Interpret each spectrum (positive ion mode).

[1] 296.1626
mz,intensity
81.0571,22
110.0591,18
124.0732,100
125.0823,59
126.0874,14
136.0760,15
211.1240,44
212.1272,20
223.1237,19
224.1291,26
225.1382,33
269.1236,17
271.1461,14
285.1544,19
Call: Unknown. RT = 172 s

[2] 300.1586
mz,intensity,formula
86.0954,10,C5H12N+
112.0748,30,C6H10NO+
115.0532,18,C9H7+
131.0476,9,C9H7O+
141.0684,100,C11H9+
142.0724,17,
147.0432,9,C9H7O2+
169.0643,58,C12H9O+
170.0673,18,
187.0756,10,
215.0702,35,C13H11O3+ (C5H11N lost)
216.0725,15,
243.1503,12,
300.1576,63,precursor
Call: [M+H]+ of C18H21NO3; best candidate, uncertain: O=C(C=CC=CC=Cc1ccc(O)c(O)c1)N1CCCCC1. RT = 194 s.
Ranked candidates for C18H21NO3 [M+H]+: O=C(C=CC=CC=Cc1ccc(O)c(O)c1)N1CCCCC1, p=64%; not listed, p=36%

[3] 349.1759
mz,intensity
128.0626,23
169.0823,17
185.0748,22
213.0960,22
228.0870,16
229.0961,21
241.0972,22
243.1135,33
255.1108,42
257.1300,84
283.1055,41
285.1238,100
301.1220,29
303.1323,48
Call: Best ion formula, uncertain: C18H25N2O5+. A better scan would help confirm this. RT = 175 s

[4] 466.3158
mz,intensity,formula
89.0592,10,
102.0654,6,
133.0856,9,
155.1014,10,
177.1121,20,
199.1246,7,
243.1538,7,
265.1655,6,
319.2407,7,C24H31+
337.2516,30,C24H33O+
412.2841,100,C26H38NO3+ (3 H2O lost)
413.2847,28,
430.2953,28,C26H40NO4+ (2 H2O lost)
431.2964,8,
Call: [M+H]+ of C26H43NO6; best candidate, uncertain: glycocholic acid, CC(CCC(=O)NCC(=O)O)C1CCC2C3C(O)CC4CC(O)CCC4(C)C3CC(O)C12C. Likely class: Steroids and steroid derivatives. RT = 190 s.
Ranked candidates for C26H43NO6 [M+H]+: glycocholic acid, CC(CCC(=O)NCC(=O)O)C1CCC2C3C(O)CC4CC(O)CCC4(C)C3CC(O)C12C, p=66%; CC(CCC(=O)NCC(=O)O)C1CCC2C3(O)CCC4CC(O)CCC4(C)C3CC(O)C12C, p=4%; not listed, p=30%

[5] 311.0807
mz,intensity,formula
75.0129,3,
92.0487,14,C6H6N+
108.0437,23,C6H6NO+
141.0477,6,C6H9N2S+
154.0599,14,C6H8N3O2+
156.0090,14,C4H4N4OS+•
156.0751,44,
157.0180,3,C4H5N4OS+
157.0492,4,
157.0797,4,
158.0086,3,
173.0533,5,
245.1026,13,C12H13N4O2+ (H2O2S lost)
311.0799,100,precursor
Call: [M+H]+ of C12H14N4O4S; best candidate, uncertain: Sulfadimethoxine, COc1cc(NS(=O)(=O)c2ccc(N)cc2)nc(OC)n1. Likely class: Benzene and substituted derivatives. RT = 172 s.
Ranked candidates for C12H14N4O4S [M+H]+: Sulfadimethoxine, COc1cc(NS(=O)(=O)c2ccc(N)cc2)nc(OC)n1, p=58%; Sulfadoxine, COc1ncnc(NS(=O)(=O)c2ccc(N)cc2)c1OC, p=16%; sulphamoprine, COc1cc(OC)nc(NS(=O)(=O)c2ccc(N)cc2)n1, p=14%; not listed, p=12%

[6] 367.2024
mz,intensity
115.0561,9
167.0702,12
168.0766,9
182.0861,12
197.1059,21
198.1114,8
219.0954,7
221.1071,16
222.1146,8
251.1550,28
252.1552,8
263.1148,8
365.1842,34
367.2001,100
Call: Best ion formula, uncertain: C22H27N2O3+. A better scan would help confirm this. RT = 185 s

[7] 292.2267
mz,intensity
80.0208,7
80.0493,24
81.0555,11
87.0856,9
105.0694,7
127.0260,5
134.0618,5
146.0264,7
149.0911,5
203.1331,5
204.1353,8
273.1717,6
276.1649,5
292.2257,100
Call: Best ion formula, uncertain: C18H30NO2+. RT = 179 s

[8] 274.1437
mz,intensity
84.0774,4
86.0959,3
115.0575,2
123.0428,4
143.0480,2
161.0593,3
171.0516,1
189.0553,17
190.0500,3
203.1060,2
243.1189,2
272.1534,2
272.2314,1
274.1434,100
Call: Likely formula C16H19NO3 ([M+H]+, ion C16H20NO3+). RT = 181 s

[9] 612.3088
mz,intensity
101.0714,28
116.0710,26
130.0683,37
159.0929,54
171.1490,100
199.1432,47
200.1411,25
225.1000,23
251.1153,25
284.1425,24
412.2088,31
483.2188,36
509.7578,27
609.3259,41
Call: Small ions: 171.1490 C9H19N2O+, 101.0714 C4H9N2O+. RT = 161 s

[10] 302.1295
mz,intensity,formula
120.0802,3,
148.0730,6,
167.0602,5,C11H7N2+
180.0963,5,
231.0932,5,
244.0955,4,
257.0934,5,
258.1039,11,
269.1333,4,
272.0800,4,
286.0976,100,C18H12N3O+ (CH4 lost)
287.1044,31,C18H13N3O+•
288.0968,7,
302.1293,75,precursor
Call: Best ion formula, uncertain: C19H16N3O+. RT = 166 s

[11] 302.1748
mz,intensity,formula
86.0948,1,
112.0747,6,C6H10NO+
123.0430,5,C7H7O2+
141.0664,1,
164.1063,2,C10H14NO+
169.0644,3,C12H9O+
179.1291,3,C11H17NO+•
187.0773,2,
189.0886,1,
197.0638,1,
215.0690,6,C13H11O3+ (C5H13N lost)
216.0719,2,
300.1590,14,
302.1753,100,precursor
Call: Likely formula C18H23NO3 ([M+H]+, ion C18H24NO3+). Likely class: Piperidines. RT = 196 s.
Ranked candidates for C18H23NO3 [M+H]+: O=C(C=CC=CCCc1ccc(O)c(O)c1)N1CCCCC1 (in silico), p=13%; not listed, p=87%

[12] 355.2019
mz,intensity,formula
84.0796,3,C5H10N+
144.0804,20,C10H10N+
158.0976,3,
199.1858,3,
212.1289,3,C14H16N2+•
226.1436,2,C12H20NO3+
227.1765,3,
235.1246,2,
236.1414,2,C17H18N+
262.1192,2,
325.1191,2,
335.1788,2,
353.1840,15,
355.2011,100,precursor
Call: Best ion formula, uncertain: C21H27N2O3+. RT = 160 s

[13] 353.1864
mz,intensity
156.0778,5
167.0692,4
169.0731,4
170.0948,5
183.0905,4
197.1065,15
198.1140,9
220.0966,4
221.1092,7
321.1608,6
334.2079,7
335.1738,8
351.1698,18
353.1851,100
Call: Composition C21H25N2O3+; not identified further. A better scan would help confirm this. RT = 162 s

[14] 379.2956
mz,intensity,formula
95.0854,11,C7H11+
119.0780,8,
135.0800,12,C9H11O+
142.0774,8,
149.0600,8,C9H9O2+
151.0828,8,
185.1336,8,
245.1825,16,
290.2153,13,
344.2582,24,C22H34NO2+ (H2O + NH3 lost)
361.2841,100,C22H37N2O2+ (H2O lost)
362.2907,22,C22H38N2O2+•
363.2896,10,
379.2922,24,precursor
Call: Best ion formula, uncertain: C22H39N2O3+. A better scan would help confirm this. RT = 194 s

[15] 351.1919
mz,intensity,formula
84.0826,8,
106.0671,6,
124.0760,30,C7H10NO+
128.0611,8,
130.0635,9,
133.0989,8,
134.1072,6,
136.0749,28,C8H10NO+
164.0378,7,
164.0695,68,C9H10NO2+
165.0734,9,
182.0803,100,C9H12NO3+
184.0834,5,
209.0553,7,C9H9N2O4+
Call: Best ion formula, uncertain: C18H27N2O5+. RT = 170 s

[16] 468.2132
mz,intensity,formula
105.0679,15,
145.1024,15,
199.0823,19,C9H13NO4+•
212.0979,13,
214.1081,13,C13H14N2O+•
271.1121,16,
273.1137,14,C19H15NO+•
285.1151,13,C20H15NO+•
288.1438,15,C13H22NO6+
343.1383,13,C19H21NO5+•
395.1814,13,C22H25N3O4+•
408.1888,29,C23H26N3O4+ (C2H4O2 lost)
466.1934,16,
468.2095,100,precursor
Call: Best ion formula, uncertain: C25H30N3O6+. A better scan would help confirm this. RT = 188 s

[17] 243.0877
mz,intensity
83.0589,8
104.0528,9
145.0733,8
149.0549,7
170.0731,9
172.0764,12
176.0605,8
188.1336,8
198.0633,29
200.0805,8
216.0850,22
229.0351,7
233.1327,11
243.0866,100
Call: Best ion formula, uncertain: C12H11N4O2+. RT = 163 s

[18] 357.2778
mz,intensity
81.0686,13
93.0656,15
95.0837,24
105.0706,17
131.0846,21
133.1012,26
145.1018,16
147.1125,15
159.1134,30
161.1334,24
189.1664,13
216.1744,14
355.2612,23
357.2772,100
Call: Best ion formula, uncertain: C24H37O2+. RT = 187 s

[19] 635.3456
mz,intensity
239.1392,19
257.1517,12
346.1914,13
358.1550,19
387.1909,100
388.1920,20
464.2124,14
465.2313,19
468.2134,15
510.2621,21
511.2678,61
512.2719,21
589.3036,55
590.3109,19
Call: Losses from the precursor: C2H6O to 589.3036. RT = 177 s

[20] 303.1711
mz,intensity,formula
85.0269,9,
86.0969,20,C5H12N+
110.0982,12,
121.0825,14,
124.0752,32,C7H10NO+
138.0841,10,
174.0983,9,
175.0963,10,
177.0524,11,
180.1018,100,C10H14NO2+
181.1033,21,
189.0606,9,
301.1512,10,
303.1667,9,precursor
Call: Likely formula C17H22N2O3 ([M+H]+, ion C17H23N2O3+). A better scan would help confirm this. RT = 158 s

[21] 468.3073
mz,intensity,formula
85.0619,3,
93.0418,2,
109.1012,3,C8H13+
110.0706,27,C5H8N3+
111.0750,3,
120.0788,3,
156.0759,8,C6H10N3O2+
166.0877,2,
180.1034,3,
236.1527,2,
288.1141,2,
301.1530,2,
422.2997,4,C23H40N3O4+ (CH2O2 lost)
468.3065,100,precursor
Call: Best ion formula, uncertain: C24H42N3O6+. Likely class: Carboxylic acids and derivatives. RT = 169 s

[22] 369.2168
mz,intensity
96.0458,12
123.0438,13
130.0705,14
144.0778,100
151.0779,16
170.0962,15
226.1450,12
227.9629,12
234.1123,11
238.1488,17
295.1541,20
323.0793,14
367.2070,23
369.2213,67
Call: Small ions: 170.0962 C12H12N+, 123.0438 C7H7O2+. Candidate ion formulas, none certain: C22H29N2O3+, score 0.34. RT = 177 s

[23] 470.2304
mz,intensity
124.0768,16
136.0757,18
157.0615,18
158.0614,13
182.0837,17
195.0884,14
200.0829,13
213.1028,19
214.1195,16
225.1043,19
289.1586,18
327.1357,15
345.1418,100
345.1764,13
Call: Small ions: 136.0757 C8H10NO+. RT = 177 s

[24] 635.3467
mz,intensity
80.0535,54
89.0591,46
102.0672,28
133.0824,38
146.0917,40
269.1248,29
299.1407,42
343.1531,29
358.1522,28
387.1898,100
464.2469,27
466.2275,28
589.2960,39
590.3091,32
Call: Small ions: 146.0917 C5H12N3O2+, 89.0591 C4H9O2+. RT = 184 s

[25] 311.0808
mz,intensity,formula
91.0538,15,C7H7+
92.0445,10,
95.0855,11,C7H11+
107.0456,9,C2H7N2O3+
108.0423,46,C4H4N4+•
119.0843,13,C9H11+
130.0863,10,C6H12NO2+
156.0097,34,C4H4N4OS+•
156.0767,49,C6H10N3O2+
199.1609,11,
217.0989,10,
282.0400,20,C10H10N4O4S+•
291.0449,11,
311.0814,100,precursor
Call: [M+H]+ of C12H14N4O4S; best candidate, uncertain: Sulfadimethoxine, COc1cc(NS(=O)(=O)c2ccc(N)cc2)nc(OC)n1. RT = 173 s.
Ranked candidates for C12H14N4O4S [M+H]+: Sulfadimethoxine, COc1cc(NS(=O)(=O)c2ccc(N)cc2)nc(OC)n1, p=56%; Sulfadoxine, COc1ncnc(NS(=O)(=O)c2ccc(N)cc2)c1OC, p=11%; sulphamoprine, COc1cc(OC)nc(NS(=O)(=O)c2ccc(N)cc2)n1, p=7%; COc1cc(NS(=O)(=O)c2ccc(N)cc2)nc(CO)n1 (in silico), p=3%; not listed, p=23%

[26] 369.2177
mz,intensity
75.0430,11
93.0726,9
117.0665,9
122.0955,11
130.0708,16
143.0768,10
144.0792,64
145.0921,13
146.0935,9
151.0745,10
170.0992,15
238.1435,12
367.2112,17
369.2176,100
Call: [M+H]+ of C22H28N2O3; best candidate, uncertain: Hirsutine, CCC1CN2CCc3c([nH]c4ccccc34)C2CC1C(=COC)C(=O)OC. RT = 179 s

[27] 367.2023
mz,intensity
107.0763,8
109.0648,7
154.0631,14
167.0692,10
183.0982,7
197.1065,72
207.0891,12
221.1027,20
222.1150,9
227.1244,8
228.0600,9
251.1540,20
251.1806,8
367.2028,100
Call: Small ions: 109.0648 C7H9O+. RT = 186 s

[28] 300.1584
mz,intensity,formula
86.0943,4,
112.0746,24,C6H10NO+
115.0535,6,C9H7+
123.0418,6,
141.0679,13,
164.0984,3,
169.0640,24,C12H9O+
179.1305,3,
187.0744,18,C12H11O2+
197.0579,10,C13H9O2+
215.0695,66,C13H11O3+ (C5H11N lost)
216.0735,9,
271.1446,3,
300.1583,100,precursor
Call: [M+H]+ of C18H21NO3; best candidate, uncertain: O=C(C=CC=CC=Cc1ccc(O)c(O)c1)N1CCCCC1. RT = 195 s.
Ranked candidates for C18H21NO3 [M+H]+: O=C(C=CC=CC=Cc1ccc(O)c(O)c1)N1CCCCC1, p=64%; not listed, p=36%

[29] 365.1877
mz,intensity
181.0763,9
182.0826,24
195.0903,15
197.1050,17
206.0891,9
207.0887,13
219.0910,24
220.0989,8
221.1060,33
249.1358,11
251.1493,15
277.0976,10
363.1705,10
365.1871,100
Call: Unknown. RT = 183 s

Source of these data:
Organism or sample type: Homo sapiens
MS platform: maXis
Material: feces
Extract: methanol-water (1:1)
Clinical group: healthy
Method: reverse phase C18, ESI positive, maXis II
Study: twin study
Keywords: fecal, NAFLD, twins
